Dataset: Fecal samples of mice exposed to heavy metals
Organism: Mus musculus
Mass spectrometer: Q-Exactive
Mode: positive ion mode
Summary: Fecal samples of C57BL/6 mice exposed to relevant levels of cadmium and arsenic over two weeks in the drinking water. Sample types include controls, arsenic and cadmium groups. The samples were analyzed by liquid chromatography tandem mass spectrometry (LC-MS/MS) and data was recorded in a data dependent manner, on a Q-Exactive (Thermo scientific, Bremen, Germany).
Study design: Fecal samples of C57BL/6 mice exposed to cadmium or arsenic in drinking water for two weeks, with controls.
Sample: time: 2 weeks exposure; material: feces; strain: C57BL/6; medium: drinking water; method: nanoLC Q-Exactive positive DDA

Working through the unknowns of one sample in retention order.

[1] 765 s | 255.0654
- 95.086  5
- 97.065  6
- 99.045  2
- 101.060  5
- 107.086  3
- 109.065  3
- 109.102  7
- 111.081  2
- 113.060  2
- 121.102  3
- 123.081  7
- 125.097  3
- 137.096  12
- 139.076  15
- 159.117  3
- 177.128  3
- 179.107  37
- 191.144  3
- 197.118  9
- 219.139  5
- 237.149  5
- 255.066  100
By mass alone: 101.060 C5H9O2+, 99.045 C5H7O2+, 97.065 C6H9O+, 95.086 C7H11+.

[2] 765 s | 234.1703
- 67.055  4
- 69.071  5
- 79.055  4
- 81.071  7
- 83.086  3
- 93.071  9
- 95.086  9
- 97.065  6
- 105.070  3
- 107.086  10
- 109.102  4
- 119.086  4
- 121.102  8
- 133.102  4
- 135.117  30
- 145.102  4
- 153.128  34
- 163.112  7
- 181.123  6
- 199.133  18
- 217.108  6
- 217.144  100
[M+NH4]+ of C11H20O4; best candidate, uncertain: Undecanedioic acid, O=C(O)CCCCCCCCCC(=O)O. Confidence 0.65.
Candidates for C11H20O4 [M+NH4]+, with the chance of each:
Undecanedioic acid, O=C(O)CCCCCCCCCC(=O)O, p=0.65
not listed, p=0.35
Peak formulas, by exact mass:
69.071 C5H9+
79.055 C6H7+
81.071 C6H9+
93.071 C7H9+
95.086 C7H11+
97.065 C6H9O+
107.086 C8H11+
109.102 C8H13+
119.086 C9H11+
121.102 C9H13+
135.117 C10H15+
145.102 C11H13+
153.128 C10H17O+
163.112 C11H15O+
181.123 C11H17O2+
199.133 C11H19O3+
217.144 C11H21O4+

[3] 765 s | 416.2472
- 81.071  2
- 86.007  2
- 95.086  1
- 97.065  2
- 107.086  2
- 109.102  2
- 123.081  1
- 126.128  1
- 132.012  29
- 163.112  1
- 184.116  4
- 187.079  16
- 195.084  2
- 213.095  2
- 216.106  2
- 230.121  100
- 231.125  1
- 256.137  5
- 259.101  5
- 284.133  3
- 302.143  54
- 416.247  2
Ranked ion formulas (unconfirmed): C21H38NO5S+, score 0.85. The first would be C21H37NO5S as [M+H]+. Under C21H38NO5S+: fragment formulas: 302.143 C14H24NO4S+, 259.101 C12H19O4S+, 256.137 C13H22NO2S+, 230.121 C11H20NO2S+, 187.079 C9H15O2S+, 184.116 C10H18NS+, 132.012 C4H6NO2S+.

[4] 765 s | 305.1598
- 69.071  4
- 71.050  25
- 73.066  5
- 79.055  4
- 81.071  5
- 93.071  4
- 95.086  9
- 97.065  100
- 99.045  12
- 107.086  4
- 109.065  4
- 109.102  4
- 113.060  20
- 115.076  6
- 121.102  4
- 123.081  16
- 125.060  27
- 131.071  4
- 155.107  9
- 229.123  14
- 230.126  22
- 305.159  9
Best ion formula, uncertain: C14H25O7+. Confidence 0.63.
Peak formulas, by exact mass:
69.071 C5H9+
71.050 C4H7O+
73.066 C4H9O+
79.055 C6H7+
81.071 C6H9+
95.086 C7H11+
97.065 C6H9O+
99.045 C5H7O2+
109.102 C8H13+
113.060 C6H9O2+
115.076 C6H11O2+
123.081 C8H11O+
125.060 C7H9O2+
131.071 C6H11O3+
155.107 C9H15O2+
305.159 C14H25O7+ (precursor)

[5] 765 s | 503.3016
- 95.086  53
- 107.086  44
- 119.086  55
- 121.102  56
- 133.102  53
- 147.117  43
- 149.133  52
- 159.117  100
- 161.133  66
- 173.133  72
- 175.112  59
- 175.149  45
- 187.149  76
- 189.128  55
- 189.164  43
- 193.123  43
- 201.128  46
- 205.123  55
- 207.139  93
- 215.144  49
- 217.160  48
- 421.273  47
Ion C29H43O7+, likely [M+H]+ of C29H42O7; structure open. Confidence 0.86.
Peak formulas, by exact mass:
95.086 C7H11+
107.086 C8H11+
119.086 C9H11+
121.102 C9H13+
133.102 C10H13+
147.117 C11H15+
149.133 C11H17+
159.117 C12H15+
161.133 C12H17+
173.133 C13H17+
175.112 C12H15O+
175.149 C13H19+
187.149 C14H19+
189.128 C13H17O+
189.164 C14H21+
193.123 C12H17O2+
201.128 C14H17O+
205.123 C13H17O2+
207.139 C13H19O2+
215.144 C15H19O+
217.160 C15H21O+

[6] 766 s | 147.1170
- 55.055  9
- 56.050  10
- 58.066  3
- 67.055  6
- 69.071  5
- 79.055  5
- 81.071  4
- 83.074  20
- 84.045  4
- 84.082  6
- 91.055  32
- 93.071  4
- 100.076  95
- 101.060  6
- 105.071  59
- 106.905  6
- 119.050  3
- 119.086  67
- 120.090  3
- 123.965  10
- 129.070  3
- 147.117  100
Composition C11H15+; not identified further. May be an in-source fragment. Confidence 1.00.
Peak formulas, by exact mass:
55.055 C4H7+
67.055 C5H7+
69.071 C5H9+
79.055 C6H7+
81.071 C6H9+
91.055 C7H7+
105.071 C8H9+
119.086 C9H11+
147.117 C11H15+ (precursor)

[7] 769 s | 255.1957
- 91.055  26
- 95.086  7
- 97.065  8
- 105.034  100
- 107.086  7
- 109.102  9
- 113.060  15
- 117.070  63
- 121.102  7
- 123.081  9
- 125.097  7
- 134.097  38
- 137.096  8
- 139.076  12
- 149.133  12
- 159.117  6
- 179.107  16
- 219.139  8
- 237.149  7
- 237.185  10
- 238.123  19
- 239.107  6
Ion C15H27O3+, likely [M+H]+ of C15H26O3; structure open. Confidence 0.87.
Peak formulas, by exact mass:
91.055 C7H7+
95.086 C7H11+
97.065 C6H9O+
105.034 C7H5O+
107.086 C8H11+
109.102 C8H13+
113.060 C6H9O2+
117.070 C9H9+
121.102 C9H13+
123.081 C8H11O+
125.097 C8H13O+
137.096 C9H13O+
139.076 C8H11O2+
149.133 C11H17+
159.117 C12H15+
237.185 C15H25O2+

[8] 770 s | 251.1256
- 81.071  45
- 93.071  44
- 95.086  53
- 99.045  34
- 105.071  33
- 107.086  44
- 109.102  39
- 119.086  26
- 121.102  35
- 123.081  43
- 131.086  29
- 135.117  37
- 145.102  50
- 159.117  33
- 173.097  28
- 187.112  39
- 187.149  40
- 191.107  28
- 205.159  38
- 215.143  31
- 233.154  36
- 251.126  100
Best ion formula, uncertain: C12H20NaO4+. Confidence 0.68.
Peak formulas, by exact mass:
81.071 C6H9+
93.071 C7H9+
95.086 C7H11+
99.045 C5H7O2+
105.071 C8H9+
107.086 C8H11+
109.102 C8H13+
119.086 C9H11+
121.102 C9H13+
123.081 C8H11O+
131.086 C10H11+
135.117 C10H15+
145.102 C11H13+
159.117 C12H15+
173.097 C12H13O+
191.107 C12H15O2+
251.126 C12H20NaO4+ (precursor)
